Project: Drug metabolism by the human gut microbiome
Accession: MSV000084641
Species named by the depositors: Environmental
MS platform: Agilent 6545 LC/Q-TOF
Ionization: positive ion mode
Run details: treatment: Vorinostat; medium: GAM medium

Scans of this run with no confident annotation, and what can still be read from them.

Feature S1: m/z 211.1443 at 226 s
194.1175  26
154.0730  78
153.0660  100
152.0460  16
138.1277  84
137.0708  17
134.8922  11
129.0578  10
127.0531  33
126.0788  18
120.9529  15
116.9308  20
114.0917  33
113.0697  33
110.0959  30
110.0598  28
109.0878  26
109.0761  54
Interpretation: [M+H]+ of C11H18N2O2; a weak lead is Cyclo(proline-leucine), CC(C)CC1NC(=O)C2CCCN2C1=O or something close to it. Class: Carboxylic acids and derivatives. (p = 0.66).
Peak assignments: 109.0761: C6H9N2+; 110.0598: C6H8NO+; 110.0959: C7H12N+; 114.0917: C6H12NO+ (C5H7NO lost); 137.0708: C7H9N2O+ (C4H10O lost); 138.1277: C9H16N+ (C2H3NO2 lost); 153.0660: C7H9N2O2+ (C4H10 lost); 154.0730: C7H10N2O2+•; 194.1175: C11H16NO2+ (NH3 lost)
Structure candidates for C11H18N2O2 [M+H]+, most likely first: 0.33 Cyclo(proline-leucine), CC(C)CC1NC(=O)C2CCCN2C1=O; 0.67 not listed

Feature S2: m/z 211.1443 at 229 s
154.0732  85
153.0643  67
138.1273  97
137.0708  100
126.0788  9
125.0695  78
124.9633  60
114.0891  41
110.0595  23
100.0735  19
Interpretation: [M+H]+ of C11H18N2O2; a weak lead is Cyclo(proline-leucine), CC(C)CC1NC(=O)C2CCCN2C1=O or something close to it. (p = 0.69).
Peak assignments: 110.0595: C6H8NO+; 137.0708: C7H9N2O+ (C4H10O lost); 138.1273: C9H16N+ (C2H3NO2 lost); 154.0732: C7H10N2O2+•
Structure candidates for C11H18N2O2 [M+H]+, most likely first: 0.35 Cyclo(proline-leucine), CC(C)CC1NC(=O)C2CCCN2C1=O; 0.65 not listed

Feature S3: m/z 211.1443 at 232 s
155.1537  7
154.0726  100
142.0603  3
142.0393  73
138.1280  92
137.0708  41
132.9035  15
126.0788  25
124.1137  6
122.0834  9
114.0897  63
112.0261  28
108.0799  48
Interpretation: [M+H]+ of C11H18N2O2; a weak lead is Cyclo(proline-leucine), CC(C)CC1NC(=O)C2CCCN2C1=O or something close to it. (p = 0.55).
Peak assignments: 108.0799: C7H10N+; 112.0261: C4H4N2O2+•; 137.0708: C7H9N2O+ (C4H10O lost); 138.1280: C9H16N+ (C2H3NO2 lost); 154.0726: C7H10N2O2+•; 155.1537: C9H19N2+ (C2O2 lost)
Structure candidates for C11H18N2O2 [M+H]+, most likely first: 0.33 Cyclo(proline-leucine), CC(C)CC1NC(=O)C2CCCN2C1=O; 0.67 not listed

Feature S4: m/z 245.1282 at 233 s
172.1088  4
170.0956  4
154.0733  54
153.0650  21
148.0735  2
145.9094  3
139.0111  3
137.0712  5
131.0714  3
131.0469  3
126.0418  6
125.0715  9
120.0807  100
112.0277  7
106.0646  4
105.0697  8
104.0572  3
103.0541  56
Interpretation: [M+H]+ of C14H16N2O2; probably cyclo(L-Phe-D-Pro), O=C1NC(Cc2ccccc2)C(=O)N2CCCC12 or a near isomer. (p = 0.76).
Peak assignments: 103.0541: C8H7+; 105.0697: C8H9+; 120.0807: C8H10N+; 125.0715: C6H9N2O+; 137.0712: C7H9N2O+; 153.0650: C7H9N2O2+ (C7H8 lost); 154.0733: C7H10N2O2+•; 170.0956: C12H12N+ (C2H5NO2 lost)
Structure candidates for C14H16N2O2 [M+H]+, most likely first: 0.40 cyclo(L-Phe-D-Pro), O=C1NC(Cc2ccccc2)C(=O)N2CCCC12; 0.60 not listed

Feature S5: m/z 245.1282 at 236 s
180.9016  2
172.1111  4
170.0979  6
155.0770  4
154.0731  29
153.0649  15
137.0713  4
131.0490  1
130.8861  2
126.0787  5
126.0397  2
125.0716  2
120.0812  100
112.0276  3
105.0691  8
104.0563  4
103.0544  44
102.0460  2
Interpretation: [M+H]+ of C14H16N2O2; probably cyclo(L-Phe-D-Pro), O=C1NC(Cc2ccccc2)C(=O)N2CCCC12 or a near isomer. (p = 0.76).
Peak assignments: 103.0544: C8H7+; 105.0691: C8H9+; 120.0812: C8H10N+; 153.0649: C7H9N2O2+ (C7H8 lost); 154.0731: C7H10N2O2+•; 172.1111: C12H14N+ (C2H3NO2 lost)
Structure candidates for C14H16N2O2 [M+H]+, most likely first: 0.40 cyclo(L-Phe-D-Pro), O=C1NC(Cc2ccccc2)C(=O)N2CCCC12; 0.60 not listed

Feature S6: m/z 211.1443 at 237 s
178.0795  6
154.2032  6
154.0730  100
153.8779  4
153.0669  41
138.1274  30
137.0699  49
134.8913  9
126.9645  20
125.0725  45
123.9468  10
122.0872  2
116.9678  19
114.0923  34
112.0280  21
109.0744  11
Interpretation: Best ion formula, uncertain: C11H19N2O2+. This scan alone may not settle the call.

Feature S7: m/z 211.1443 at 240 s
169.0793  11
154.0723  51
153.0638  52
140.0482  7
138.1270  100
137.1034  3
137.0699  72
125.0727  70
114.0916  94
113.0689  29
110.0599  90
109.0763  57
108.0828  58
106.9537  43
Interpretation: [M+H]+ of C11H18N2O2; a weak lead is Cyclo(proline-leucine), CC(C)CC1NC(=O)C2CCCN2C1=O or something close to it. Class: Carboxylic acids and derivatives. (p = 0.68).
Peak assignments: 109.0763: C6H9N2+; 110.0599: C6H8NO+; 114.0916: C6H12NO+ (C5H7NO lost); 137.0699: C7H9N2O+ (C4H10O lost); 138.1270: C9H16N+ (C2H3NO2 lost)
Structure candidates for C11H18N2O2 [M+H]+, most likely first: 0.34 Cyclo(proline-leucine), CC(C)CC1NC(=O)C2CCCN2C1=O; 0.66 not listed

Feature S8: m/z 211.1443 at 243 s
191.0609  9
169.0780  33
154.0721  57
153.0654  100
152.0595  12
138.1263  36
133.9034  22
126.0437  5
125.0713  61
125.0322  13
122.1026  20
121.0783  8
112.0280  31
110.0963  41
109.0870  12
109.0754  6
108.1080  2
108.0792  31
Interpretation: Likely formula C11H18N2O2 ([M+H]+, ion C11H19N2O2+).

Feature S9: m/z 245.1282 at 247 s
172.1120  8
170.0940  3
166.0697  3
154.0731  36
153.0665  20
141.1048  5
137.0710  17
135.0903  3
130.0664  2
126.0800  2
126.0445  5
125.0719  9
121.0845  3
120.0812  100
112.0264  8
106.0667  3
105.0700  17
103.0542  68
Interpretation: [M+H]+ of C14H16N2O2; a weak lead is cyclo(L-Phe-D-Pro), O=C1NC(Cc2ccccc2)C(=O)N2CCCC12 or something close to it. (p = 0.57).
Peak assignments: 103.0542: C8H7+; 105.0700: C8H9+; 120.0812: C8H10N+; 137.0710: C7H9N2O+; 153.0665: C7H9N2O2+ (C7H8 lost); 154.0731: C7H10N2O2+•; 172.1120: C12H14N+ (C2H3NO2 lost)
Structure candidates for C14H16N2O2 [M+H]+, most likely first: 0.44 cyclo(L-Phe-D-Pro), O=C1NC(Cc2ccccc2)C(=O)N2CCCC12; 0.56 not listed

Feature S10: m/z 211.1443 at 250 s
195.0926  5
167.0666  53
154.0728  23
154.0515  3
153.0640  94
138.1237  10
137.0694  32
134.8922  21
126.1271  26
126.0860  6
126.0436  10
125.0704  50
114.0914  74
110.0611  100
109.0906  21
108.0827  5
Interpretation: The ion is C11H19N2O2+.

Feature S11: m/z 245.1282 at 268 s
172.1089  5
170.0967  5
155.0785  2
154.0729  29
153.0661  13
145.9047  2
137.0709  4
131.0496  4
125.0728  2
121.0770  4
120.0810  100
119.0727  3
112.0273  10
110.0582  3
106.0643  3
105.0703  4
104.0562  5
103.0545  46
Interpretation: [M+H]+ of C14H16N2O2; probably cyclo(L-Phe-D-Pro), O=C1NC(Cc2ccccc2)C(=O)N2CCCC12 or a near isomer. (p = 0.75).
Peak assignments: 103.0545: C8H7+; 120.0810: C8H10N+; 137.0709: C7H9N2O+; 153.0661: C7H9N2O2+ (C7H8 lost); 154.0729: C7H10N2O2+•; 170.0967: C12H12N+ (C2H5NO2 lost)
Structure candidates for C14H16N2O2 [M+H]+, most likely first: 0.40 cyclo(L-Phe-D-Pro), O=C1NC(Cc2ccccc2)C(=O)N2CCCC12; 0.60 not listed

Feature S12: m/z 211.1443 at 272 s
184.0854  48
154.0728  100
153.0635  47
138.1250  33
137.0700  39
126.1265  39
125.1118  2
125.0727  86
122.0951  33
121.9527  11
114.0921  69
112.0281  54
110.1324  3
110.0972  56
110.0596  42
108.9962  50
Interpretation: Best ion formula, uncertain: C11H19N2O2+. This scan alone may not settle the call.

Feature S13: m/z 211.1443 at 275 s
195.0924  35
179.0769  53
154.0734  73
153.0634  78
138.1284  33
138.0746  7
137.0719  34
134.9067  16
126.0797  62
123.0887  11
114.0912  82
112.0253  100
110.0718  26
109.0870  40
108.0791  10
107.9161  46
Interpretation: Best ion formula, uncertain: C11H19N2O2+.

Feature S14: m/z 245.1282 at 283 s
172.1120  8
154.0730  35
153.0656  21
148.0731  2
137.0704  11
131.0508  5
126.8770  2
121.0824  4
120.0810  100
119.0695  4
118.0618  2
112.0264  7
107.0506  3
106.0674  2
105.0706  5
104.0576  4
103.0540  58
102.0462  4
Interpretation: [M+H]+ of C14H16N2O2; a weak lead is cyclo(L-Phe-D-Pro), O=C1NC(Cc2ccccc2)C(=O)N2CCCC12 or something close to it. (p = 0.57).
Peak assignments: 103.0540: C8H7+; 105.0706: C8H9+; 120.0810: C8H10N+; 137.0704: C7H9N2O+; 153.0656: C7H9N2O2+ (C7H8 lost); 154.0730: C7H10N2O2+•; 172.1120: C12H14N+ (C2H3NO2 lost)
Structure candidates for C14H16N2O2 [M+H]+, most likely first: 0.44 cyclo(L-Phe-D-Pro), O=C1NC(Cc2ccccc2)C(=O)N2CCCC12; 0.56 not listed

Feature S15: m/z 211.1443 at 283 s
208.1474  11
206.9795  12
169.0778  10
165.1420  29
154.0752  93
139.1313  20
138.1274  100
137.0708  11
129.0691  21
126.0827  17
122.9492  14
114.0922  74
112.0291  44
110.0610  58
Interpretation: [M+H]+ of C11H18N2O2; a weak lead is Cyclo(proline-leucine), CC(C)CC1NC(=O)C2CCCN2C1=O or something close to it. (p = 0.55).
Peak assignments: 110.0610: C6H8NO+; 114.0922: C6H12NO+ (C5H7NO lost); 129.0691: C10H9+ (CH10N2O2 lost); 137.0708: C7H9N2O+ (C4H10O lost); 138.1274: C9H16N+ (C2H3NO2 lost)
Structure candidates for C11H18N2O2 [M+H]+, most likely first: 0.33 Cyclo(proline-leucine), CC(C)CC1NC(=O)C2CCCN2C1=O; 0.67 not listed

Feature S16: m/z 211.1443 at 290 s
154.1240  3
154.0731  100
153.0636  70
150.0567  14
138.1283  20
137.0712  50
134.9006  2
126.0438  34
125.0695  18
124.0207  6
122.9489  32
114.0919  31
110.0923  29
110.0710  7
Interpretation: [M+H]+ of C11H18N2O2; a weak lead is Cyclo(proline-leucine), CC(C)CC1NC(=O)C2CCCN2C1=O or something close to it. (p = 0.67).
Peak assignments: 114.0919: C6H12NO+ (C5H7NO lost); 137.0712: C7H9N2O+ (C4H10O lost); 138.1283: C9H16N+ (C2H3NO2 lost); 154.0731: C7H10N2O2+•
Structure candidates for C11H18N2O2 [M+H]+, most likely first: 0.34 Cyclo(proline-leucine), CC(C)CC1NC(=O)C2CCCN2C1=O; 0.66 not listed

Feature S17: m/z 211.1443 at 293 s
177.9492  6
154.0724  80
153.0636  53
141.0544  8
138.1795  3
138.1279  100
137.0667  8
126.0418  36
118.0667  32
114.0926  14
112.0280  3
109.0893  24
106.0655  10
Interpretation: [M+H]+ of C11H18N2O2; a weak lead is Cyclo(proline-leucine), CC(C)CC1NC(=O)C2CCCN2C1=O or something close to it.

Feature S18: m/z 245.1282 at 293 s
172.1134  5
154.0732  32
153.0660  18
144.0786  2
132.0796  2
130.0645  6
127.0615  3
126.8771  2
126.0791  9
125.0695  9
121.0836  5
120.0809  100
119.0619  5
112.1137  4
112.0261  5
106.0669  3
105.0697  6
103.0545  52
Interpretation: [M+H]+ of C14H16N2O2; a weak lead is cyclo(L-Phe-D-Pro), O=C1NC(Cc2ccccc2)C(=O)N2CCCC12 or something close to it. (p = 0.57).
Peak assignments: 103.0545: C8H7+; 105.0697: C8H9+; 120.0809: C8H10N+; 130.0645: C9H8N+; 153.0660: C7H9N2O2+ (C7H8 lost); 154.0732: C7H10N2O2+•
Structure candidates for C14H16N2O2 [M+H]+, most likely first: 0.44 cyclo(L-Phe-D-Pro), O=C1NC(Cc2ccccc2)C(=O)N2CCCC12; 0.56 not listed

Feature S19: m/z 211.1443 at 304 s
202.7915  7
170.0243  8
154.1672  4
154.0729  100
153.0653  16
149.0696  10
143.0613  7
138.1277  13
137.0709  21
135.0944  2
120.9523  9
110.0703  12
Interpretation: Likely formula C11H18N2O2 ([M+H]+, ion C11H19N2O2+). (p = 0.77).
Peak assignments: 137.0709: C7H9N2O+ (C4H10O lost); 138.1277: C9H16N+ (C2H3NO2 lost); 153.0653: C7H9N2O2+ (C4H10 lost); 154.0729: C7H10N2O2+•
Structure candidates for C11H18N2O2 [M+H]+, most likely first: 0.33 Cyclo(proline-leucine), CC(C)CC1NC(=O)C2CCCN2C1=O; 0.67 not listed

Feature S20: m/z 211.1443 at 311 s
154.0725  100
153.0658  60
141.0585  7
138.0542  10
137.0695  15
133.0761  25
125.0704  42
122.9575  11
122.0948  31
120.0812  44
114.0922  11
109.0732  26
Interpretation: Likely formula C11H18N2O2 ([M+H]+, ion C11H19N2O2+). This scan alone may not settle the call. (p = 0.72).
Peak assignments: 114.0922: C6H12NO+ (C5H7NO lost); 120.0812: C8H10N+ (C3H9NO2 lost); 125.0704: C6H9N2O+ (C5H10O lost); 133.0761: C8H9N2+ (C3H10O2 lost); 138.0542: C7H8NO2+ (C4H11N lost); 153.0658: C7H9N2O2+ (C4H10 lost)
Structure candidates for C11H18N2O2 [M+H]+, most likely first: 0.27 Cyclo(proline-leucine), CC(C)CC1NC(=O)C2CCCN2C1=O; 0.73 not listed

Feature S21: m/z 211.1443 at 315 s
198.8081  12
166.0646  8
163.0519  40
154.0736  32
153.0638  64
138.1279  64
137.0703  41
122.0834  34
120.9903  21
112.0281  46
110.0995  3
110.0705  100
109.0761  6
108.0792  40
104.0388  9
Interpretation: Best ion formula, uncertain: C11H19N2O2+. This scan alone may not settle the call. Some main peaks are unassigned, so the spectrum may be mixed.

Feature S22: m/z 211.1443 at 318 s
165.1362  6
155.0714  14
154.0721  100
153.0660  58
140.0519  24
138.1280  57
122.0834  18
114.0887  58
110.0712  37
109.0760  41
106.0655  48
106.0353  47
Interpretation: Best ion formula, uncertain: C11H19N2O2+.

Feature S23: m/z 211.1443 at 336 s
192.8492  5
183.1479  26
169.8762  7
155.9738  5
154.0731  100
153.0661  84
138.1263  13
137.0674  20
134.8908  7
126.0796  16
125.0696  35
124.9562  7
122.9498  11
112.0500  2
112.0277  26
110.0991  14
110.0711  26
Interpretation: Best ion formula, uncertain: C11H19N2O2+. (p = 0.70).
Peak assignments: 153.0661: C7H9N2O2+ (C4H10 lost); 154.0731: C7H10N2O2+•
Structure candidates for C11H18N2O2 [M+H]+, most likely first: 0.33 Cyclo(proline-leucine), CC(C)CC1NC(=O)C2CCCN2C1=O; 0.67 not listed

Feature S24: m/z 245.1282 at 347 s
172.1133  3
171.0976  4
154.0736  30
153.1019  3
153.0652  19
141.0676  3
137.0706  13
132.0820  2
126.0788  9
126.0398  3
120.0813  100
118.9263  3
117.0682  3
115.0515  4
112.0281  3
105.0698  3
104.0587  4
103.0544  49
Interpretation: [M+H]+ of C14H16N2O2; a weak lead is cyclo(L-Phe-D-Pro), O=C1NC(Cc2ccccc2)C(=O)N2CCCC12 or something close to it. (p = 0.57).
Peak assignments: 103.0544: C8H7+; 120.0813: C8H10N+; 137.0706: C7H9N2O+; 153.0652: C7H9N2O2+ (C7H8 lost); 154.0736: C7H10N2O2+•
Structure candidates for C14H16N2O2 [M+H]+, most likely first: 0.44 cyclo(L-Phe-D-Pro), O=C1NC(Cc2ccccc2)C(=O)N2CCCC12; 0.56 not listed

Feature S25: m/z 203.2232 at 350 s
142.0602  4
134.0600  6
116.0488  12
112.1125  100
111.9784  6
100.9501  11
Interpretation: Tentatively Spermine, NCCCNCCCCNCCCN (C10H26N4, [M+H]+). Some main peaks are unassigned, so the spectrum may be mixed.
